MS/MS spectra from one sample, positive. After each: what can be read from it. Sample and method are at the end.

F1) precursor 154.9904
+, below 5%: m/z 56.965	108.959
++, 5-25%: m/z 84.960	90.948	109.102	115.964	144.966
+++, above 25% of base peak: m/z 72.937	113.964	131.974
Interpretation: Reads as inorganic or metal-containing ion. Retention time: 143 s.

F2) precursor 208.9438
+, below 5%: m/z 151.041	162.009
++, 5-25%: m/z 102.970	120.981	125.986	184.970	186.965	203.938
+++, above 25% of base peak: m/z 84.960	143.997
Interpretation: Reads as inorganic or metal-containing ion. Retention time: 149 s.

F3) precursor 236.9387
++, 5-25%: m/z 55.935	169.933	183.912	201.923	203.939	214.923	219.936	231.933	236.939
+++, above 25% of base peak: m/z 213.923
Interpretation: Reads as inorganic or metal-containing ion. Retention time: 149 s.

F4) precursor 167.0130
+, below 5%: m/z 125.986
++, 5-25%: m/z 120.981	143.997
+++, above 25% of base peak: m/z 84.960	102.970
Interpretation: Reads as inorganic or metal-containing ion. Retention time: 150 s.

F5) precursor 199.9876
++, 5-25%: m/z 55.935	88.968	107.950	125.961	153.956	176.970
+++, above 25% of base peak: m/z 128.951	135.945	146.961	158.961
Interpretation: Reads as inorganic or metal-containing ion. Retention time: 150 s.

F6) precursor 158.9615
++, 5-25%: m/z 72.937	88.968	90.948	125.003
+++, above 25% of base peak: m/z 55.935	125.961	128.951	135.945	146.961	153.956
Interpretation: Reads as inorganic or metal-containing ion. Retention time: 150 s.

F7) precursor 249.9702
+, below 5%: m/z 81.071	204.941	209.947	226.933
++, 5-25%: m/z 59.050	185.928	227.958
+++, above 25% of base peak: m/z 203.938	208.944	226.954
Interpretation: Reads as inorganic or metal-containing ion. Retention time: 151 s.

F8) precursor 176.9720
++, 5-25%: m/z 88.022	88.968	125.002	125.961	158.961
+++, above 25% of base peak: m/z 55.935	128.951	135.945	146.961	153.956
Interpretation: Reads as inorganic or metal-containing ion. Retention time: 151 s.

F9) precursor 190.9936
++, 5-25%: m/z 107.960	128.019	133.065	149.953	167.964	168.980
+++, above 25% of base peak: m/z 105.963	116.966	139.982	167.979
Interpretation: Reads as inorganic or metal-containing ion. Retention time: 152 s.

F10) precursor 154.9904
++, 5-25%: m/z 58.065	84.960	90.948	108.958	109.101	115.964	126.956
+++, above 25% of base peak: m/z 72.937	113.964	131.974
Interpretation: Reads as inorganic or metal-containing ion. Retention time: 153 s.

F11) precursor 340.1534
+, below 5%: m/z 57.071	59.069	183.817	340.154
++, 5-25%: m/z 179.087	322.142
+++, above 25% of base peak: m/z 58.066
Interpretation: Tentative composition C20H22NO4+. Retention time: 153 s.

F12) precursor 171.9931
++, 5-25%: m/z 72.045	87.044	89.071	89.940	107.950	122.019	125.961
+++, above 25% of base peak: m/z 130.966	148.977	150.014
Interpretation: Reads as inorganic or metal-containing ion. Retention time: 153 s.

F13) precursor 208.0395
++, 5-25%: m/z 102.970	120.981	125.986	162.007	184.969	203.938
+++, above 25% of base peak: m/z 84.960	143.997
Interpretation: Likely calcium adduct ion: CaC7H10N3O2+. Retention time: 155 s.

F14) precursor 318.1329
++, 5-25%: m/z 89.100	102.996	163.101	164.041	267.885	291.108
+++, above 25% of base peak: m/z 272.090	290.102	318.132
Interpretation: C17H20NO5+; most likely C17H19NO5 as [M+H]+. No structure assigned. Retention time: 159 s.

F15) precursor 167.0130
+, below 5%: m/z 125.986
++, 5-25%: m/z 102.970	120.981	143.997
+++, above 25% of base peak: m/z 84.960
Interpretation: Reads as inorganic or metal-containing ion. Retention time: 160 s.

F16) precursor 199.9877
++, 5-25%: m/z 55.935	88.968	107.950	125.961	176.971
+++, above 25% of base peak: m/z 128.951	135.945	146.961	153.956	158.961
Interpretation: Reads as inorganic or metal-containing ion. Retention time: 160 s.

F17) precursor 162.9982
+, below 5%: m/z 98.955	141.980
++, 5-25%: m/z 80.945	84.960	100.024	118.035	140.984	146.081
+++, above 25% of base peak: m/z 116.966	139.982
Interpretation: Reads as inorganic or metal-containing ion. Retention time: 161 s.

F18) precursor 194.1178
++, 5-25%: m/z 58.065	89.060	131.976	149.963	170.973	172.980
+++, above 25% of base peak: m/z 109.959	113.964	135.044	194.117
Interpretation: Main product ions: 135.044 C8H7O2+, 58.065 C3H8N+. Tentative composition C11H16NO2+. Retention time: 161 s.

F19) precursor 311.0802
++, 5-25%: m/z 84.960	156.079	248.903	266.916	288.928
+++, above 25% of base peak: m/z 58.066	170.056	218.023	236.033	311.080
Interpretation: Composition C12H15N4O4S+; not identified further. A better scan would help confirm this. Retention time: 162 s.

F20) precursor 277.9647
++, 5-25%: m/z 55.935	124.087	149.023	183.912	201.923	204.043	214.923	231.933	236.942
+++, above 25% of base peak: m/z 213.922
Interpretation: Reads as inorganic or metal-containing ion. Retention time: 162 s.

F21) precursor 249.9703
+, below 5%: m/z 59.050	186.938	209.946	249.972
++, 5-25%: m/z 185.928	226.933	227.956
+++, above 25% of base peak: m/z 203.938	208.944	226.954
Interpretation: Reads as inorganic or metal-containing ion. Retention time: 163 s.

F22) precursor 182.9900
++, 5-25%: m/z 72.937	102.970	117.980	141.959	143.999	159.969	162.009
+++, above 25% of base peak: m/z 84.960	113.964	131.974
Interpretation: Reads as inorganic or metal-containing ion. Retention time: 163 s.

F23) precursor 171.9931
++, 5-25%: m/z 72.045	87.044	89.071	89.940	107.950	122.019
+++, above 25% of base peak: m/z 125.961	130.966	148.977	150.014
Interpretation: Reads as inorganic or metal-containing ion. Retention time: 164 s.

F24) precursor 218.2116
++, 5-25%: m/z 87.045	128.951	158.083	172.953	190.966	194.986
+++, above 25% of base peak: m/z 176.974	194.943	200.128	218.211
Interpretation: Composition C12H28NO2+; not identified further. A better scan would help confirm this. Much of the strong signal is not assigned to this ion. Retention time: 164 s.

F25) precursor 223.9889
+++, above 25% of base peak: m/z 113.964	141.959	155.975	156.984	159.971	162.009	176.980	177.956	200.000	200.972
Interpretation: Reads as inorganic or metal-containing ion. Retention time: 164 s.

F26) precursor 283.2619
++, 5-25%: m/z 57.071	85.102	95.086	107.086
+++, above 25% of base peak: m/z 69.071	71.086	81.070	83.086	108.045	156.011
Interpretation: Fragments: 83.086 C6H11+, 71.086 C5H11+, 69.071 C5H9+. Composition C18H35O2+; not identified further. Retention time: 167 s.

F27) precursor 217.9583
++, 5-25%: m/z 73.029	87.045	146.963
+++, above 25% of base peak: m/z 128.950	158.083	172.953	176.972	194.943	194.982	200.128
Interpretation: Reads as inorganic or metal-containing ion. Retention time: 167 s.

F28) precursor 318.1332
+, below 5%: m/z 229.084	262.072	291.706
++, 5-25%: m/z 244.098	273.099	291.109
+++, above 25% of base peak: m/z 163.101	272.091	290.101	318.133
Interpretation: Peaks explained: 290.101 C15H16NO5+, 272.091 C15H14NO4+, 262.072 C13H12NO5+, 244.098 C14H14NO3+, 229.084 C14H13O3+. C17H20NO5+; most likely C17H19NO5 as [M+H]+. No structure assigned. Retention time: 169 s.

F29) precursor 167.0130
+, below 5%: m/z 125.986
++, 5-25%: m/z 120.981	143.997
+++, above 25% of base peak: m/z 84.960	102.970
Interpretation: Reads as inorganic or metal-containing ion. Retention time: 170 s.

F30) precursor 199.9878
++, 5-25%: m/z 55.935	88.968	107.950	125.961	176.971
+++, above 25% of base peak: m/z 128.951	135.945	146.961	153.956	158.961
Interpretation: Reads as inorganic or metal-containing ion. Retention time: 171 s.

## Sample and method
Instrument: Q Exactive
Preparation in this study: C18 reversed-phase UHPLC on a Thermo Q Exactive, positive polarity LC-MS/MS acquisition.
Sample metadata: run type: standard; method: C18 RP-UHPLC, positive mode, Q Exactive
Dataset: ONR HumanStudy
